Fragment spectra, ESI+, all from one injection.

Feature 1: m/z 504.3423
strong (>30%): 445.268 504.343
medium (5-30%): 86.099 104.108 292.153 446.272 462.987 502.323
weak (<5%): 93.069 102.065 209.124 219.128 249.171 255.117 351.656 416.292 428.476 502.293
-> The ion is C24H52NNaO6P+. Elutes at 8.6 min.

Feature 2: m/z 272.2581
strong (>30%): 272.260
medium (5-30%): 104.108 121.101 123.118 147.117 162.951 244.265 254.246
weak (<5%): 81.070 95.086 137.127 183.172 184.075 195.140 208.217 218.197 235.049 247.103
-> The ion is C16H34NO2+. Elutes at 8.8 min.

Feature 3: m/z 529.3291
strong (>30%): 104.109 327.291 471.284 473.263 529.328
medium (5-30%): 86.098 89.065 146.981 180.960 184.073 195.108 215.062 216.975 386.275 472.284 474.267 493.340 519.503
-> Unassigned. Elutes at 8.8 min.

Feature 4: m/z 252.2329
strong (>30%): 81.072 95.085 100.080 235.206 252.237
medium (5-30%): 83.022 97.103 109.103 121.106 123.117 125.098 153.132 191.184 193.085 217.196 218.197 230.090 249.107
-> Small ions: 123.117 C9H15+. Elutes at 8.9 min.

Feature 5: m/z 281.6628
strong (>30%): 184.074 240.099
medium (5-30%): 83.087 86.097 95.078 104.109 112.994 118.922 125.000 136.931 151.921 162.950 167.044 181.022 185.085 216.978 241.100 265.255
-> Unassigned. Elutes at 9.0 min.

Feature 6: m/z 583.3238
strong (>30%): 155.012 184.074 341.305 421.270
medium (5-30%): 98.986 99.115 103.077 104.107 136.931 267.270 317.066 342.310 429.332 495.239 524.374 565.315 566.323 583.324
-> Neutral losses: H2O to 565.315. Small ions: 104.107 C5H14NO+. Elutes at 9.2 min.

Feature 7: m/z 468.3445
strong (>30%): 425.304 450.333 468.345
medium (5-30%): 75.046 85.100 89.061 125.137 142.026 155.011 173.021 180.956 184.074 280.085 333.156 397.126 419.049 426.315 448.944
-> Ion formula probably C23H51NO6P+. Estimated probability 0.80. Elutes at 9.3 min.
Assigned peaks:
468.345 C23H51NO6P+ (precursor)
425.304 C21H46O6P+
184.074 C5H15NO4P+
173.021 C3H10O6P+
155.011 C3H8O5P+

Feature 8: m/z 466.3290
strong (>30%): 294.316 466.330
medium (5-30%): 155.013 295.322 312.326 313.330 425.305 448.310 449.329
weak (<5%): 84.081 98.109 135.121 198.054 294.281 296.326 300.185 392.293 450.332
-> Probably LPE O-18:1, C23H48NO6P, as [M+H]+. Estimated probability 0.74. Elutes at 9.3 min.
Assigned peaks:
466.330 C23H49NO6P+ (precursor)
425.305 C21H46O6P+
294.316 C20H40N+
294.281 C19H36NO+
198.054 C5H13NO5P+
84.081 C5H10N+

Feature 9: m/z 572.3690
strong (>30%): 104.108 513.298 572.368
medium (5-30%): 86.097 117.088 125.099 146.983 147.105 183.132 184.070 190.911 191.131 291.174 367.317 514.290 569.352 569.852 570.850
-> Neutral losses: C3H9N to 513.298. Small ions: 104.108 C5H14NO+, 86.097 C5H12N+. Elutes at 9.4 min.

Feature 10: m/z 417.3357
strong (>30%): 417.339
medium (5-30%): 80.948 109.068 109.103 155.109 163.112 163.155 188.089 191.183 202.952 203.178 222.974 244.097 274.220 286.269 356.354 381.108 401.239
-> Ion formula probably C27H45O3+. Much of the strong signal is not assigned to this ion. Elutes at 9.4 min.

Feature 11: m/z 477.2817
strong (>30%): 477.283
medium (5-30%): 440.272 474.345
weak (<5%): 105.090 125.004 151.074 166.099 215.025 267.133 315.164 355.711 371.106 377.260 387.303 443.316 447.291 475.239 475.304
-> Small ions: 166.099 C8H12N3O+. Elutes at 9.4 min.

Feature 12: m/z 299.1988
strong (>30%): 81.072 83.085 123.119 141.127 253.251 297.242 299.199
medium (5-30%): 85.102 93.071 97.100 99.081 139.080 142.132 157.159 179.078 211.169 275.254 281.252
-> Small ions: 99.081 C6H11O+, 85.102 C6H13+. Elutes at 9.5 min.

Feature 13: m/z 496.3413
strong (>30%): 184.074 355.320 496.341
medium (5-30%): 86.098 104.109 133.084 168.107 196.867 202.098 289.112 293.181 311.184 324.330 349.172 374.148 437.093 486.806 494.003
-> The ion is C24H51NO7P+. This scan alone may not settle the call. Elutes at 9.5 min.

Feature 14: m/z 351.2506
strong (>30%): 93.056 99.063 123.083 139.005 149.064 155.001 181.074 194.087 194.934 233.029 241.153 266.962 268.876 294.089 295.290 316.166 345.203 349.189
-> No annotation. Elutes at 9.5 min.

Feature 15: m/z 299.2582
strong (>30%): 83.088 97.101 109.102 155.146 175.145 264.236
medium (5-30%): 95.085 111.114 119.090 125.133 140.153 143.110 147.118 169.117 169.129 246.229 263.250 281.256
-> Likely formula C18H34O3 ([M+H]+, ion C18H35O3+). Much of the strong signal is not assigned to this ion. Elutes at 9.6 min.

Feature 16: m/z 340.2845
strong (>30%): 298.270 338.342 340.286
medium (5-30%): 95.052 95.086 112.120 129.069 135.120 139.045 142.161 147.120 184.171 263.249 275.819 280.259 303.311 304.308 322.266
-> Ion formula probably C20H38NO3+. Much of the strong signal is not assigned to this ion. Elutes at 9.6 min.

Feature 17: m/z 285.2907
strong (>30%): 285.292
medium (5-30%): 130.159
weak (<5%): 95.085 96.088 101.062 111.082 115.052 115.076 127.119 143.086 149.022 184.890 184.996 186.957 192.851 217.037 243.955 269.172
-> Ion formula probably C17H37N2O+. This scan alone may not settle the call. Elutes at 9.7 min.

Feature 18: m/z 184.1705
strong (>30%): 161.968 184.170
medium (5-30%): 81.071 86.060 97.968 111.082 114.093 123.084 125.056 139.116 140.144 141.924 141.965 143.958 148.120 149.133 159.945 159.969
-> Small ions: 140.144 C9H18N+, 111.082 C7H11O+, 86.060 C4H8NO+, 81.071 C6H9+. Elutes at 9.8 min.

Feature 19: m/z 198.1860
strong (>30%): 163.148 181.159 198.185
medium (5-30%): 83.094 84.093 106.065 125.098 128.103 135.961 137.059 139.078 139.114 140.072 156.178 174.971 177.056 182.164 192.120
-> Ion formula probably C12H24NO+. May be an in-source fragment. Elutes at 9.8 min.

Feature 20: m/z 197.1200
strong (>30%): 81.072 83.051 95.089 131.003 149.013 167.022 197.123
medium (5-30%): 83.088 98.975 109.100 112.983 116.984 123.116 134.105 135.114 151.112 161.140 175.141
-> No confident match or formula. Elutes at 9.8 min.

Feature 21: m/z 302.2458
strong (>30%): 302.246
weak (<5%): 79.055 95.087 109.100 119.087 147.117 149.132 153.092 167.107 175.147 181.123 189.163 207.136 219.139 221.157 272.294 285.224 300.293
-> The ion is C18H33NNaO+. This ion alone may not settle the call. Elutes at 9.9 min.

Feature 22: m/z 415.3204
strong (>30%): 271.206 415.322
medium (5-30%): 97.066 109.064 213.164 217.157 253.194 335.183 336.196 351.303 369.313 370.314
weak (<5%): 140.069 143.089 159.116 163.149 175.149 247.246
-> Ion formula probably C27H43O3+. Elutes at 9.9 min.

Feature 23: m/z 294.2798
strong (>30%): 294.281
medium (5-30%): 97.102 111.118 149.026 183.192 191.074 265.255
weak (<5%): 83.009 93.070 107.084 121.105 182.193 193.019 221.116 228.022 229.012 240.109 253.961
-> Small ions: 97.102 C7H13+, 93.070 C7H9+. Elutes at 10.0 min.

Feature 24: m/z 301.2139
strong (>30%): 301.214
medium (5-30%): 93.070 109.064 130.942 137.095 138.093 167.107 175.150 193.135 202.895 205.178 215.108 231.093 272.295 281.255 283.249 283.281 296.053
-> The ion is C18H30NaO2+. This ion alone may not settle the call. Elutes at 10.0 min.

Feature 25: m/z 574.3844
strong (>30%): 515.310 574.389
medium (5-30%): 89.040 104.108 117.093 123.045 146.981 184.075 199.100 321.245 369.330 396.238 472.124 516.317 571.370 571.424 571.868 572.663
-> The ion is C28H58NNaO7P+. Elutes at 10.0 min.

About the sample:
Organism: Mus musculus
Instrument: maXis 4G
Preparation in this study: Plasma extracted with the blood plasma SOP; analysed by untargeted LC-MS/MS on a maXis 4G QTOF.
This injection: group: germ-free mouse
Data set: Nobel twin study blood plasma
